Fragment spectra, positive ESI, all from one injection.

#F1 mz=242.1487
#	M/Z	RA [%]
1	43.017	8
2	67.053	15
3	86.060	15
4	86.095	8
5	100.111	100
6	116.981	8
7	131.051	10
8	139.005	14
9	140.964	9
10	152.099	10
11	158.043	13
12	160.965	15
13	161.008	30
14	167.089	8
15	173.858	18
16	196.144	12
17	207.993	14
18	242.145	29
Neutral losses: CH2O2 to 196.144. By mass alone: 100.111 C6H14N+, 86.060 C4H8NO+, 43.017 C2H3O+. Formula: undetermined. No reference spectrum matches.

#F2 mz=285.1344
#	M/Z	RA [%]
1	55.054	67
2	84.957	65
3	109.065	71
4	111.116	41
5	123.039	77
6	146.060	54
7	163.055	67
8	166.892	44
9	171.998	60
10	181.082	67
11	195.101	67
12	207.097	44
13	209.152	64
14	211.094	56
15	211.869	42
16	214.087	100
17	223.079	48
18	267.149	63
Tentative composition C15H17N4O2+. This spectrum alone may not be enough to confirm it.

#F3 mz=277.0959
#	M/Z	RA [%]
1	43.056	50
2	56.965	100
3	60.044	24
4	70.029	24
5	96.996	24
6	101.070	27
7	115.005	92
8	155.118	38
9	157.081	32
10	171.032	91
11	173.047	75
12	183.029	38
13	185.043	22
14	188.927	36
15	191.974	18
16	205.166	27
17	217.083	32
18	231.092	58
By mass alone: 155.118 C8H15N2O+, 101.070 C4H9N2O+, 70.029 C3H4NO+, 60.044 C2H6NO+. Formula: undetermined. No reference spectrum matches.

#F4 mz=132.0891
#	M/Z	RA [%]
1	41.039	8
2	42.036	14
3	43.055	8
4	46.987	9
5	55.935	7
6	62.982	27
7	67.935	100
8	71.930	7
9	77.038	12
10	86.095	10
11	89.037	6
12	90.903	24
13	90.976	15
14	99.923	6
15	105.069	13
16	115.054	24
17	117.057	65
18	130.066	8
By mass alone: 86.095 C5H12N+. Formula: undetermined. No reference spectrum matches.

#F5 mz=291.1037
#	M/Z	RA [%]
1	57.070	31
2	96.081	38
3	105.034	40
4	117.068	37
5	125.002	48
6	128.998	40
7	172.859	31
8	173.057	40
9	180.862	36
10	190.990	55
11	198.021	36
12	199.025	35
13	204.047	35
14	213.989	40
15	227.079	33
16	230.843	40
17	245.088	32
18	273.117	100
By mass alone: 57.070 C4H9+. Formula: undetermined. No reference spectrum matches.

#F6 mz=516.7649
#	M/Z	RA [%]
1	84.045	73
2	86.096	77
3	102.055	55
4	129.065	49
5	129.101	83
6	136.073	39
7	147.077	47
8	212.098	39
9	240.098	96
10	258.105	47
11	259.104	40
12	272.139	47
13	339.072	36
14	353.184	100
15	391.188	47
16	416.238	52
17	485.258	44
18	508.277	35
By mass alone: 102.055 C4H8NO2+, 86.096 C5H12N+, 84.045 C4H6NO+. Commonly read as 86.096 (leucine or isoleucine immonium), 84.045 (glutamate or glutamine fragment), though other structures fit. Formula: undetermined. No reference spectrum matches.

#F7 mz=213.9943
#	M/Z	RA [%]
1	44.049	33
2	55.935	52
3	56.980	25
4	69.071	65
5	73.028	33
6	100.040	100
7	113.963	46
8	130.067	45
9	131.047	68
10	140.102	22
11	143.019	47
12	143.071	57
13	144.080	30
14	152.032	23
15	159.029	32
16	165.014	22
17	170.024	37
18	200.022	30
Formula: undetermined. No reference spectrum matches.

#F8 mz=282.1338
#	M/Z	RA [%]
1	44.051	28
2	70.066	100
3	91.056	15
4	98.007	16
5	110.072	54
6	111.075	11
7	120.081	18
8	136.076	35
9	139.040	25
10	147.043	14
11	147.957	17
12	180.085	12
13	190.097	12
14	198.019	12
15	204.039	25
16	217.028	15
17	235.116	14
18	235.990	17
Tentative composition C14H20NO5+. Confidence 0.57.
Peak assignments: 190.097 C12H14O2+•; 147.043 C9H7O2+; 139.040 C7H7O3+; 136.076 C8H10NO+; 120.081 C8H10N+; 70.066 C4H8N+
Candidates for C14H19NO5 [M+H]+, with the chance of each: CC(C)(C)OC(=O)NC(Cc1ccc(O)cc1)C(=O)O (21%); not listed (79%)

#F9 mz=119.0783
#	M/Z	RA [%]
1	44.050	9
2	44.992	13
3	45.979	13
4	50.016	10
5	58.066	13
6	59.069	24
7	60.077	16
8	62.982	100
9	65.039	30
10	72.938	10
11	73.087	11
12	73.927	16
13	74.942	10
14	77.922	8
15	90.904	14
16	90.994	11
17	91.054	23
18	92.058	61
By mass alone: 58.066 C3H8N+, 44.050 C2H6N+. Formula: undetermined. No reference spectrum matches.

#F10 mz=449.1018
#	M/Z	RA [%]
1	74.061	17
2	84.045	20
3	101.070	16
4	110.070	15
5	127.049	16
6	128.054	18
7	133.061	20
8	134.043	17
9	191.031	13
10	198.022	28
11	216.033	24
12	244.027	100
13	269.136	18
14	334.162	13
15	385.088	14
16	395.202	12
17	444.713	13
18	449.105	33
By mass alone: 101.070 C4H9N2O+, 84.045 C4H6NO+, 74.061 C3H8NO+. Commonly read as 84.045 (glutamate or glutamine fragment), though other structures fit. Formula: undetermined. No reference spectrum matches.

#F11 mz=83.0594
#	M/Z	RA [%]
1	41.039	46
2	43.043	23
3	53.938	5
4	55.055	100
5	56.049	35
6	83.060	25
Likely formula C4H6N2 ([M+H]+, ion C4H7N2+).

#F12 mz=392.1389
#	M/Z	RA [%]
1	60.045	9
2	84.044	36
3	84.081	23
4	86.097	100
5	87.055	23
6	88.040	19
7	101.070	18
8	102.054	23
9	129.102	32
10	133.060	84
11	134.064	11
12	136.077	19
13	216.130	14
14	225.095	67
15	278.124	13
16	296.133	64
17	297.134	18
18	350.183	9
By mass alone: 136.077 C8H10NO+, 102.054 C4H8NO2+, 101.070 C4H9N2O+, 88.040 C3H6NO2+, 87.055 C3H7N2O+, 86.097 C5H12N+, 84.081 C5H10N+, 84.044 C4H6NO+, 60.045 C2H6NO+. Commonly read as 136.077 (tyrosine immonium), 86.097 (leucine or isoleucine immonium), 84.081 (lysine or pipecolate immonium), though other structures fit. Formula: undetermined. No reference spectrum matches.

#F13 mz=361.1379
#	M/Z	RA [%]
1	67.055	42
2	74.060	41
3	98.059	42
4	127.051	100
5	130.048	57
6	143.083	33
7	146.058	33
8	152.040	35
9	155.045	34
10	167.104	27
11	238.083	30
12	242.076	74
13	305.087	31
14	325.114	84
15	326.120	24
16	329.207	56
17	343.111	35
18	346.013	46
Neutral losses: 2 H2O to 325.114. By mass alone: 74.060 C3H8NO+, 67.055 C5H7+. Formula: undetermined. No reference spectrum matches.

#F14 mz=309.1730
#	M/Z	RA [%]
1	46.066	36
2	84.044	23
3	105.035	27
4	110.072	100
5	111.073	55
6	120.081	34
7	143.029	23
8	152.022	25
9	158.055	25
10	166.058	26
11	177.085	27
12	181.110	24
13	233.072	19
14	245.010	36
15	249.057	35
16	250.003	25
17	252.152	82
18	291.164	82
By mass alone: 120.081 C8H10N+, 84.044 C4H6NO+, 46.066 C2H8N+. Commonly read as 120.081 (phenylalanine immonium), 84.044 (glutamate or glutamine fragment), though other structures fit. Candidate ion formulas, none certain: C17H26ClN2O+ (score 0.22, explains 50%). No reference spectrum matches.

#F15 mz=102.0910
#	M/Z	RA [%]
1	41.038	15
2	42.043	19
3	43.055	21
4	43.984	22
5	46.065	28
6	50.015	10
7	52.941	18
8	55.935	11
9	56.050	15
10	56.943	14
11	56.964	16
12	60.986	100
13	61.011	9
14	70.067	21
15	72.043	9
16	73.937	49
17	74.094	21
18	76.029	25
Tentative composition C5H12NO+. Much of the strong signal is not assigned to this ion.

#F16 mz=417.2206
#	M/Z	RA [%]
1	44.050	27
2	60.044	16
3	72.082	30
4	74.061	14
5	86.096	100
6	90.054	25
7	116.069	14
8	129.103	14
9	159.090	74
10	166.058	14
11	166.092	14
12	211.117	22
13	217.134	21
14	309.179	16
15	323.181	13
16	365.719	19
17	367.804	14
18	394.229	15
By mass alone: 116.069 C5H10NO2+, 90.054 C3H8NO2+, 86.096 C5H12N+, 74.061 C3H8NO+, 72.082 C4H10N+, 60.044 C2H6NO+, 44.050 C2H6N+. Commonly read as 86.096 (leucine or isoleucine immonium), though other structures fit. Formula: undetermined. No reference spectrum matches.

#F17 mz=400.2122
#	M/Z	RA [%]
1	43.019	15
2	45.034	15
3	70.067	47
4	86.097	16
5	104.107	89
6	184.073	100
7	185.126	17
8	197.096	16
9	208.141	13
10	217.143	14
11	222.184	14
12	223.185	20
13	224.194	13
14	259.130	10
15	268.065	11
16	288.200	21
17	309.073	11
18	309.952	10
By mass alone: 104.107 C5H14NO+, 86.097 C5H12N+, 45.034 C2H5O+, 43.019 C2H3O+. Commonly read as 104.107 (choline), though other structures fit. Formula: undetermined. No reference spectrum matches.

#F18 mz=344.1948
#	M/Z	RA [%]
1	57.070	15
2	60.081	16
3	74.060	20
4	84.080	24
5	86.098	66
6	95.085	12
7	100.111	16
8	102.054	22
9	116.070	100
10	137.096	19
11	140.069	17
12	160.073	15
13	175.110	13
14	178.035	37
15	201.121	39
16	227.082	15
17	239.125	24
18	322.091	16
By mass alone: 137.096 C9H13O+, 116.070 C5H10NO2+, 102.054 C4H8NO2+, 95.085 C7H11+, 84.080 C5H10N+, 74.060 C3H8NO+, 60.081 C3H10N+, 57.070 C4H9+. Commonly read as 84.080 (lysine or pipecolate immonium), though other structures fit. Formula: undetermined. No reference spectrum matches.

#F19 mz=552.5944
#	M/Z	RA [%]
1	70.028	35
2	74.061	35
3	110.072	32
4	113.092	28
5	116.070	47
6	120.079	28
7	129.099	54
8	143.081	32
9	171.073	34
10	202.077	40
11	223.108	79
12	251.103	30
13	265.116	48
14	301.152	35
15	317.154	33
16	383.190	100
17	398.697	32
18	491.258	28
By mass alone: 143.081 C6H11N2O2+, 116.070 C5H10NO2+, 74.061 C3H8NO+, 70.028 C3H4NO+. Formula: undetermined. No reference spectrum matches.

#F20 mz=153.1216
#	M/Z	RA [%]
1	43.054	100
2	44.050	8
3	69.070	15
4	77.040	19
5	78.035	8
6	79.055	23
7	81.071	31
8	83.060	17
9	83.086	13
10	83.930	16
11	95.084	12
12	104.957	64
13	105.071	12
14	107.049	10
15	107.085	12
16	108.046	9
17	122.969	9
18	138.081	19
Formula: undetermined. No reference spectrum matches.

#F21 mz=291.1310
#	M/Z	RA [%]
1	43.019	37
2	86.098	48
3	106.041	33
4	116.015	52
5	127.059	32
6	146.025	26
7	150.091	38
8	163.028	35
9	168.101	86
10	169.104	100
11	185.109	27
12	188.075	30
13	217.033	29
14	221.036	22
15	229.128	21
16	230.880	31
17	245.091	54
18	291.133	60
By mass alone: 43.019 C2H3O+. Formula: undetermined. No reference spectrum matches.

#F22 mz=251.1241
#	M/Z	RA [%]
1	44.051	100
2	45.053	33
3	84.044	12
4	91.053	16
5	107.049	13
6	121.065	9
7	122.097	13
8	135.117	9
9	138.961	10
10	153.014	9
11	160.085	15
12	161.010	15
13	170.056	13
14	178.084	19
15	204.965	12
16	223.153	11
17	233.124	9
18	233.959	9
By mass alone: 135.117 C10H15+, 84.044 C4H6NO+, 44.051 C2H6N+. Formula: undetermined. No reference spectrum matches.

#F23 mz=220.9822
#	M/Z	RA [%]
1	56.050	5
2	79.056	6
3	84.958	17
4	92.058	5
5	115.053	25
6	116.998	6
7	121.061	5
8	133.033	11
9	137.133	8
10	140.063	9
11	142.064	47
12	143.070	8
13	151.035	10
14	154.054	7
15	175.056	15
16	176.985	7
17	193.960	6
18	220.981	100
Formula: undetermined. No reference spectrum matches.

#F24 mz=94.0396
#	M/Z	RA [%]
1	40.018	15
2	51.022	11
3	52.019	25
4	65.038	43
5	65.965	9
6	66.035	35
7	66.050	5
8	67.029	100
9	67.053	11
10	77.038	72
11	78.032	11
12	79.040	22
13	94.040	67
Likely formula C4H3N3 ([M+H]+, ion C4H4N3+).

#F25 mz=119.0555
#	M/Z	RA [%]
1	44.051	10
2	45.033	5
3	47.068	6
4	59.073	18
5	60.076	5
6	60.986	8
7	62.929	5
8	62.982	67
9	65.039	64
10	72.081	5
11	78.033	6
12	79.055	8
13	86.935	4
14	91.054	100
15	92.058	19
Formula: undetermined. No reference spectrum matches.

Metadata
Sample origin: Homo sapiens
MS platform: 6545 Q-TOF LC/MS
Study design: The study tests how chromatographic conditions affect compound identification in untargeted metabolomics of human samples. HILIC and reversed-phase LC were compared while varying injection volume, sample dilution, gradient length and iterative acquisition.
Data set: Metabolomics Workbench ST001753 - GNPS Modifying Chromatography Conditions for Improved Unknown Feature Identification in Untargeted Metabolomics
